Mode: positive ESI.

{"spectrum": "S1", "precursor_mz": 600.2648, "charge": "1+", "mz": [249.1120, 205.0469, 187.0749, 206.0505, 447.4457], "intensity": [100, 17, 6, 5, 4], "label": ["C14H17O4+", "", "C12H11O2+", "", ""]}
Interpretation: Likely Lyoniresinol 9'-glucoside, COc1cc(C2c3c(cc(OC)c(O)c3OC)CC(CO)C2COC2OC(CO)C(O)C(O)C2O)cc(OC)c1O or a close isomer (C28H38O13, [M+NH4]+). Likely class: Lignan glycosides. tR 2.8 min.
Structure candidates for C28H38O13 [M+NH4]+, most likely first: Lyoniresinol 9'-glucoside, COc1cc(C2c3c(cc(OC)c(O)c3OC)CC(CO)C2COC2OC(CO)C(O)C(O)C2O)cc(OC)c1O: 0.48; COc1cc(C2c3c(cc(OC)c(OC)c3O)CC(COC3OC(CO)C(O)C(O)C3O)C2CO)cc(O)c1OC: 0.11; COc1cc(C2c3c(cc(OC)c(OC)c3O)CC(CO)C2COC2OC(CO)C(O)C(O)C2O)cc(OC)c1O: 0.08; COc1cc(C2c3cc(OC)c(OC4OC(CO)C(O)C(O)C4O)c(OC)c3CC(CO)C2CO)cc(OC)c1O: 0.05; COc1cc(C2c3cc(OC)c(O)c(OC)c3CC(CO)C2COC2OC(CO)C(O)C(O)C2O)cc(OC)c1O: 0.04; something else: 0.24

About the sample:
Organism listed for the study: Homo sapiens
MS platform: Q Exactive
Preparation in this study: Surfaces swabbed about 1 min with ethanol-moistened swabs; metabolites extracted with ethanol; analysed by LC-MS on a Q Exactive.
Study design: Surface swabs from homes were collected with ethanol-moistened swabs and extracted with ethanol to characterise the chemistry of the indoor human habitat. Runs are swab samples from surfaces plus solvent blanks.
Material: surface swab
Setting: house
Extract: ethanol
Dataset: Homechem LCMS data
MassIVE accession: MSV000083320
